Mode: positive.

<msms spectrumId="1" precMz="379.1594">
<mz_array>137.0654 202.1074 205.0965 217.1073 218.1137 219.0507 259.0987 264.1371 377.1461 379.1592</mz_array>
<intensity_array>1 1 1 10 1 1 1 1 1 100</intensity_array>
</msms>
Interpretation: C14H28NaO10+; most likely C14H28O10 as [M+Na]+. No structure assigned. tR 0.8 min.
Candidates for C14H28O10 [M+Na]+, with the chance of each: OCCOCCOCCOCCOC1OC(CO)C(O)C(O)C1O: 0.48; none of these: 0.52

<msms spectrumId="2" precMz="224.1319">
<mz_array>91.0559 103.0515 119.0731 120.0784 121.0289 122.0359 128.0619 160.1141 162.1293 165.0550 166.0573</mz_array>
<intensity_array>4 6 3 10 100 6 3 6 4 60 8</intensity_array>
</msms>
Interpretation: C12H18NO3+; most likely C12H18NO3 as [M]+. No structure assigned. tR 0.9 min.
Fragment ions: m/z 91.0559 C7H7+ loss of C5H11NO3; m/z 121.0289 C7H5O2+ loss of C5H13NO; m/z 160.1141 C11H14N+ loss of CH2O2 + H2O; m/z 165.0550 C9H9O3+ loss of C3H9N
Candidates for C12H18NO3 [M]+, with the chance of each: 4-Hydroxybenzoylcholine, C[N+](C)(C)CCOC(=O)c1ccc(O)cc1: 0.29; none of these: 0.71

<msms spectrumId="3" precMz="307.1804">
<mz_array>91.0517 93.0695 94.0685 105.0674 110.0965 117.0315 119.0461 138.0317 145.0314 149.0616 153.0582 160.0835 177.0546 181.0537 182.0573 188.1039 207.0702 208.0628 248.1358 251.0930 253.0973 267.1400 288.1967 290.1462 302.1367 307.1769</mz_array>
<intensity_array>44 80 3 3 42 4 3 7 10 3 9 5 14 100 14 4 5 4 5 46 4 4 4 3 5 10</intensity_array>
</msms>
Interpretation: Best ion formula, uncertain: C15H23N4O3+. A better scan would help confirm this. tR 1.9 min.
Fragment ions: m/z 91.0517 C2H7N2O2+; m/z 93.0695 C7H9+; m/z 110.0965 C7H12N+ loss of C8H11N3O3; m/z 177.0546 C10H9O3+ loss of C5H14N4; m/z 188.1039 C7H14N3O3+ loss of C8H9N; m/z 307.1769 C15H23N4O3+ (precursor)
Candidates for C15H22N4O3 [M+H]+, with the chance of each: Feruloyl agmatine, COc1cc(C=CC(=O)NCCCCNC(=N)N)ccc1O: 0.23; none of these: 0.77

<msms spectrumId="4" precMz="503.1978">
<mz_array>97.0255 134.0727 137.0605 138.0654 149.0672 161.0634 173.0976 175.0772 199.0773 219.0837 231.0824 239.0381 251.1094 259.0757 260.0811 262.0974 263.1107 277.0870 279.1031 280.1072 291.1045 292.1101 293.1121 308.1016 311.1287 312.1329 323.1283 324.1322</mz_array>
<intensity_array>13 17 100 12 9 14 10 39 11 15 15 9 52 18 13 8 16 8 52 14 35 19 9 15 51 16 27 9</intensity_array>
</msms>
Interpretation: [M+H-H2O]+ of C26H32O11; a weak lead is Dehydrodiconiferyl alcohol 4-O-beta-D-glucopyranoside, COc1cc(C2Oc3c(OC)cc(C=CCO)cc3C2CO)ccc1OC1OC(CO)C(O)C(O)C1O or something close to it. Likely class: 2-arylbenzofuran flavonoids. tR 2.5 min.
Fragment ions: m/z 137.0605 C8H9O2+; m/z 173.0976 C12H13O+; m/z 175.0772 C11H11O2+; m/z 199.0773 C13H11O2+; m/z 231.0824 C17H11O+; m/z 239.0381 C7H11O9+; m/z 251.1094 C17H15O2+; m/z 259.0757 C18H11O2+; m/z 263.1107 C11H19O7+; m/z 277.0870 C18H13O3+; m/z 279.1031 C18H15O3+; m/z 311.1287 C19H19O4+ loss of C7H12O6; m/z 323.1283 C20H19O4+ loss of C6H12O6
Candidates for C26H32O11 [M+H-H2O]+, with the chance of each: Dehydrodiconiferyl alcohol 4-O-beta-D-glucopyranoside, COc1cc(C2Oc3c(OC)cc(C=CCO)cc3C2CO)ccc1OC1OC(CO)C(O)C(O)C1O: 0.62; COc1cc(C2Oc3c(OC)cc(C=CCOC4OC(CO)C(O)C(O)C4O)cc3C2CO)ccc1O: 0.04; none of these: 0.34

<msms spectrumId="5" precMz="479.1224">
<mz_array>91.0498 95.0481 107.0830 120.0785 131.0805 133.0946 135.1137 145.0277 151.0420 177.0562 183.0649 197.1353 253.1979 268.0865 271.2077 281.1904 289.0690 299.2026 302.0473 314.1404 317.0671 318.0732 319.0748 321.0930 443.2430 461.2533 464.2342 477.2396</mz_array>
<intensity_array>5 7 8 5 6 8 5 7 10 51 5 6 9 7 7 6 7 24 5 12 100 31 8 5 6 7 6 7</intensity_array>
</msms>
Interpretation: Best ion formula, uncertain: C22H23O12+. Likely class: Flavonoids. tR 2.6 min.
Fragment ions: m/z 95.0481 C6H7O+; m/z 145.0277 C9H5O2+; m/z 177.0562 C10H9O3+; m/z 183.0649 C9H11O4+; m/z 289.0690 C15H13O6+ loss of C7H10O6; m/z 317.0671 C16H13O7+ loss of C6H10O5

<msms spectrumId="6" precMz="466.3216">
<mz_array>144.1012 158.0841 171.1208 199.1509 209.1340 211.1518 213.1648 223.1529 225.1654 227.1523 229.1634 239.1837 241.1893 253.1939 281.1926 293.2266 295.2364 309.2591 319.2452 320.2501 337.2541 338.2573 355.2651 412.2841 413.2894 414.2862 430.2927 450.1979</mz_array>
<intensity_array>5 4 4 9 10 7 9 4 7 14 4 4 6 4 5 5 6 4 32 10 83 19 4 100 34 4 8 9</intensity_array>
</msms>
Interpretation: [M+H]+ of C26H43NO6; best candidate, uncertain: glycocholic acid, CC(CCC(=O)NCC(=O)O)C1CCC2C3C(O)CC4CC(O)CCC4(C)C3CC(O)C12C. tR 3.7 min.
Fragment ions: m/z 144.1012 C7H14NO2+; m/z 209.1340 C16H17+; m/z 213.1648 C16H21+; m/z 225.1654 C17H21+; m/z 337.2541 C24H33O+ loss of C2H11NO5; m/z 412.2841 C26H38NO3+ loss of 3 H2O; m/z 430.2927 C26H40NO4+ loss of 2 H2O
Candidates for C26H43NO6 [M+H]+, with the chance of each: glycocholic acid, CC(CCC(=O)NCC(=O)O)C1CCC2C3C(O)CC4CC(O)CCC4(C)C3CC(O)C12C: 0.56; CC(CCC(=O)NCC(=O)O)C1CCC2C3(O)CCC4CC(O)CCC4(C)C3CC(O)C12C: 0.06; none of these: 0.38

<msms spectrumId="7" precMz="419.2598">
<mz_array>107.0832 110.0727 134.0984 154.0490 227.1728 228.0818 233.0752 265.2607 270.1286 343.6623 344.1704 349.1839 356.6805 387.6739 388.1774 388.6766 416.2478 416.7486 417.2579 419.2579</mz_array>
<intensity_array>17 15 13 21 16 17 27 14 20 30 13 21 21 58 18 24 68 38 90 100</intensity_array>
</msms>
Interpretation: Best ion formula, uncertain: C21H40O6P+. A better scan would help confirm this. Some main peaks are unassigned, so the spectrum may be mixed. tR 5.7 min.

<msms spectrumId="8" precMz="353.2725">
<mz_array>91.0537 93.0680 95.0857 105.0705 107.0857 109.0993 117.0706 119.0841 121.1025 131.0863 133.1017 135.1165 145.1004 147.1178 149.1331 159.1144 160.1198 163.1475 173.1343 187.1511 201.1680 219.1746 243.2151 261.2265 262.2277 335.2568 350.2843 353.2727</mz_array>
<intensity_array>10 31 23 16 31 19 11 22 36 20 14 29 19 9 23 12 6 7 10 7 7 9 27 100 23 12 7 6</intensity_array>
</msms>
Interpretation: Ion formula C21H37O4+; adduct and structure open. A better scan would help confirm this. tR 6.0 min.
Fragment ions: m/z 91.0537 C7H7+; m/z 93.0680 C7H9+; m/z 95.0857 C7H11+; m/z 105.0705 C8H9+; m/z 107.0857 C8H11+; m/z 109.0993 C8H13+; m/z 117.0706 C9H9+; m/z 119.0841 C9H11+; m/z 121.1025 C9H13+; m/z 131.0863 C10H11+; m/z 133.1017 C10H13+; m/z 135.1165 C10H15+; m/z 145.1004 C11H13+; m/z 147.1178 C11H15+; m/z 149.1331 C11H17+; m/z 163.1475 C12H19+ loss of C9H18O4; m/z 173.1343 C13H17+ loss of C8H20O4; m/z 219.1746 C15H23O+ loss of C6H14O3; m/z 335.2568 C21H35O3+ loss of H2O; m/z 353.2727 C21H37O4+ (precursor)

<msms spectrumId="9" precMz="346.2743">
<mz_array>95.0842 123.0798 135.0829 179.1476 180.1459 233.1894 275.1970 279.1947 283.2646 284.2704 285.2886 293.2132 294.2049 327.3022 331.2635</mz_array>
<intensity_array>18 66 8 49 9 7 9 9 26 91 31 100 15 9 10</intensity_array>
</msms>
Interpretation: Best ion formula, uncertain: C20H37NNaO2+. This ion alone may not settle the call. tR 6.0 min.
Fragment ions: m/z 275.1970 C16H28NaO2+ loss of C4H9N; m/z 283.2646 C18H35O2+ loss of C2H2NNa

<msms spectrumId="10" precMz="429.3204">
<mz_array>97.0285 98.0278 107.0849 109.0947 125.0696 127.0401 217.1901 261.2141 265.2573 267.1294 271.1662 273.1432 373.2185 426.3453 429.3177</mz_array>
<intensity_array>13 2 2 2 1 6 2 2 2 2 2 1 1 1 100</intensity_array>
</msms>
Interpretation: Best ion formula, uncertain: C24H45O6+. tR 6.1 min.
Fragment ions: m/z 97.0285 C5H5O2+; m/z 107.0849 C8H11+; m/z 127.0401 C6H7O3+; m/z 429.3177 C24H45O6+ (precursor)

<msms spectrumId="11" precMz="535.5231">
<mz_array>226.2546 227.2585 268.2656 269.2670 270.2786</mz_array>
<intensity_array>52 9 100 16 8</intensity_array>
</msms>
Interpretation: Best ion formula, uncertain: C34H67N2O2+. A better scan would help confirm this. tR 6.4 min.
Fragment ions: m/z 226.2546 C15H32N+; m/z 268.2656 C17H34NO+; m/z 270.2786 C17H36NO+

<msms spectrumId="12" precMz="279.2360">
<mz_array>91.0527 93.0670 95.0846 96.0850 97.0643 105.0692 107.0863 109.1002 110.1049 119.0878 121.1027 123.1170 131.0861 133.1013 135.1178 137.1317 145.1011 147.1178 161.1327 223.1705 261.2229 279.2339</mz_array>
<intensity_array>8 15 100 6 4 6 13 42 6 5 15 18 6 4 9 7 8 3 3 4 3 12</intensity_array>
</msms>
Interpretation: Best ion formula, uncertain: C18H31O2+. tR 6.4 min.
Fragment ions: m/z 91.0527 C7H7+ loss of C11H24O2; m/z 95.0846 C7H11+ loss of C11H20O2; m/z 105.0692 C8H9+ loss of C10H22O2; m/z 107.0863 C8H11+ loss of C10H20O2; m/z 109.1002 C8H13+ loss of C10H18O2; m/z 121.1027 C9H13+ loss of C9H18O2; m/z 123.1170 C9H15+ loss of C9H16O2; m/z 131.0861 C10H11+ loss of C8H20O2; m/z 133.1013 C10H13+ loss of C8H18O2; m/z 135.1178 C10H15+ loss of C8H16O2; m/z 137.1317 C10H17+ loss of C8H14O2; m/z 145.1011 C11H13+ loss of C7H18O2; m/z 223.1705 C14H23O2+ loss of C4H8; m/z 279.2339 C18H31O2+ (precursor)

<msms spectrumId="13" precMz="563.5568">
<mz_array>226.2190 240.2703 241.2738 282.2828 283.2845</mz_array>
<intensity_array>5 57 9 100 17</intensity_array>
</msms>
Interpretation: Ion formula C36H71N2O2+; adduct and structure open. Some main peaks are unassigned, so the spectrum may be mixed. tR 6.8 min.

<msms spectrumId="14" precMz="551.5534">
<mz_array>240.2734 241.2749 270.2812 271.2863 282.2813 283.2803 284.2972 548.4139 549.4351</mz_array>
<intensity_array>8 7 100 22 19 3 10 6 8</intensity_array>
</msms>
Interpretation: Best ion formula, uncertain: C35H71N2O2+. tR 6.9 min.
Fragment ions: m/z 270.2812 C17H36NO+; m/z 282.2813 C18H36NO+; m/z 284.2972 C18H38NO+
Candidates for C35H70N2O2 [M+H]+, with the chance of each: CCCCCCCCCCCCCCCN(CN(CCCCCCCCCCCCCCC)C(C)=O)C(C)=O (in silico): 0.10; none of these: 0.90

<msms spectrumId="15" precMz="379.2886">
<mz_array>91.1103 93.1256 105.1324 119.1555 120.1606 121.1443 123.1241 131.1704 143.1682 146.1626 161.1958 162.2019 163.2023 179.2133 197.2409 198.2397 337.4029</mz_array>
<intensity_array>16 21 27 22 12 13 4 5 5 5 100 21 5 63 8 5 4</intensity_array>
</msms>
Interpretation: Best ion formula, uncertain: C23H39O4+. A better scan would help confirm this. Some main peaks are unassigned, so the spectrum may be mixed. tR 7.3 min.

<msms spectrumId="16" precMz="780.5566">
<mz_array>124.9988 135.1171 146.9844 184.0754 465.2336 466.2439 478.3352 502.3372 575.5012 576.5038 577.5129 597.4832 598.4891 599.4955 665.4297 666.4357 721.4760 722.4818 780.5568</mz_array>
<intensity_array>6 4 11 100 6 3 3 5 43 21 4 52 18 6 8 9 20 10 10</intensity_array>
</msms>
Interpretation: Best ion formula, uncertain: C42H80NNaO8P+. tR 7.5 min.
Fragment ions: m/z 146.9844 C4H4O4P+; m/z 721.4760 C39H71NaO8P+ loss of C3H9N; m/z 780.5568 C42H80NNaO8P+ (precursor)

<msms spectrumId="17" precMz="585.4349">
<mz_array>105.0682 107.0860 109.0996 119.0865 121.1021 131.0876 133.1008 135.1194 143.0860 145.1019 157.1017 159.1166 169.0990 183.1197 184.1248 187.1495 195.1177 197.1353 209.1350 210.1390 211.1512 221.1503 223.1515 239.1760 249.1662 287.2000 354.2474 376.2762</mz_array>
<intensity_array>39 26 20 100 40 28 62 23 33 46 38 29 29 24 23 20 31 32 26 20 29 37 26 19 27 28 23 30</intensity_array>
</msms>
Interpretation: Best ion formula, uncertain: C40H57O3+. tR 7.7 min.
Fragment ions: m/z 105.0682 C8H9+; m/z 107.0860 C8H11+; m/z 109.0996 C8H13+; m/z 119.0865 C9H11+; m/z 121.1021 C9H13+; m/z 133.1008 C10H13+; m/z 143.0860 C11H11+; m/z 145.1019 C11H13+; m/z 157.1017 C12H13+; m/z 159.1166 C12H15+; m/z 187.1495 C14H19+; m/z 195.1177 C15H15+; m/z 209.1350 C16H17+; m/z 249.1662 C19H21+; m/z 287.2000 C19H27O2+
Candidates for C40H56O3 [M+H]+, with the chance of each: Antheraxanthin, CC(C=CC=C(C)C=CC1=C(C)CC(O)CC1(C)C)=CC=CC=C(C)C=CC=C(C)C=CC12OC1(C)CC(O)CC2(C)C: 0.15; Lutein 5,6-epoxide, CC(C=CC=C(C)C=CC1C(C)=CC(O)CC1(C)C)=CC=CC=C(C)C=CC=C(C)C=CC12OC1(C)CC(O)CC2(C)C: 0.06; none of these: 0.79

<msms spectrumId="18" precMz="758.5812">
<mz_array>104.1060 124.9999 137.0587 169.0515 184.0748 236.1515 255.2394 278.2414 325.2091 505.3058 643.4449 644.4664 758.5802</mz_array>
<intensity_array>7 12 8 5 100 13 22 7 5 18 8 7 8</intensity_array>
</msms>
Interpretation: C41H81N3O7P+; most likely C41H77N2O7P as [M+NH4]+. No structure assigned. tR 8.8 min.
Fragment ions: m/z 104.1060 C5H14NO+; m/z 137.0587 C8H9O2+; m/z 278.2414 C13H32N3O3+; m/z 505.3058 C24H46N2O7P+; m/z 643.4449 C34H64N2O7P+ loss of C7H17N; m/z 644.4664 C35H67NO7P+ loss of C6H14N2; m/z 758.5802 C41H81N3O7P+ (precursor)

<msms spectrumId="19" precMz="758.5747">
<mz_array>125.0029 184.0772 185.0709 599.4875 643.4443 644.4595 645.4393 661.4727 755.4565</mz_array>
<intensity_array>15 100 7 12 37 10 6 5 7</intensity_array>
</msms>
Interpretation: C42H81NO8P+; most likely C42H80NO8P as [M+H]+. No structure assigned. Likely class: Glycerophospholipids. tR 9.3 min.
Fragment ions: m/z 184.0772 C12H10NO+; m/z 644.4595 C35H67NO7P+ loss of C7H14O; m/z 661.4727 C36H70O8P+ loss of C6H11N

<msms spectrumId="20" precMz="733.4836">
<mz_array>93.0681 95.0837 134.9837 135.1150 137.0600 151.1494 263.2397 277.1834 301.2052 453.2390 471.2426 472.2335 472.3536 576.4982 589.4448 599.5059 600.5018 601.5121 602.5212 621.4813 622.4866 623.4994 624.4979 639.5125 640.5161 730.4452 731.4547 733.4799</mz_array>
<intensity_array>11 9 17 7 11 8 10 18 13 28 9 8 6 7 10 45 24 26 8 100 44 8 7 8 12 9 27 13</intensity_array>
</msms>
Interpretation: C40H71NaO8P+; most likely C40H71O8P as [M+Na]+. No structure assigned. Likely class: Glycerophospholipids. tR 10.2 min.
Fragment ions: m/z 137.0600 C8H9O2+; m/z 151.1494 C11H19+; m/z 263.2397 C18H31O+; m/z 733.4799 C40H71NaO8P+ (precursor)
Candidates for C40H71O8P [M+Na]+, with the chance of each: CCCCCC=CCC=CCCCCCCCC(=O)OCC(COP(=O)(O)OC)OC(=O)CCCCCCCC=CCC=CCCCCC: 0.30; CCC=CCC=CCC=CCCCCCCCCCC(=O)OC(COC(=O)CCCCCCCC=CCCCCCC)COP(=O)(O)OC: 0.20; CCC=CCC=CCC=CCC=CCCCCCCCCC(=O)OC(COC(=O)CCCCCCCCCCCCC)COP(=O)(O)OC: 0.07; CCCCC=CCC=CCCCCCCCC(=O)OCC(COP(=O)(O)OC)OC(=O)CCCCCCCC=CCC=CCCCCCC: 0.05; none of these: 0.38

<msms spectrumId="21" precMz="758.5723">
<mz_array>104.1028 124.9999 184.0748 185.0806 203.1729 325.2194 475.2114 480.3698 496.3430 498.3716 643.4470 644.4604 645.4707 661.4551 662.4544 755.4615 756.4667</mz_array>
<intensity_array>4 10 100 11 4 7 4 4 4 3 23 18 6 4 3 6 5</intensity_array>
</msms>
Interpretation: C42H81NO8P+; most likely C42H80NO8P as [M+H]+. No structure assigned. tR 10.3 min.
Fragment ions: m/z 124.9999 C2H6O4P+; m/z 496.3430 C24H51NO7P+; m/z 644.4604 C35H67NO7P+ loss of C7H14O; m/z 645.4707 C39H66O5P+ loss of C3H15NO3

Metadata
Listed for the study as a whole: Solanum lycopersicum, Capsicum annuum, Solanum umbelliferum
MS platform: micrOTOF-Q II
Preparation in this study: Tissue extracted in 2:2:1 ethyl acetate:methanol:water with bead beating, dried, resuspended in 9:1 methanol:water; Agilent 1290 UHPLC, C18 Kinetex column, Bruker QTOF ESI positive, DDA.
This injection: extract: ethyl acetate:methanol:water 2:2:1; material: stem
Dataset: 3D Nightshades MTQ
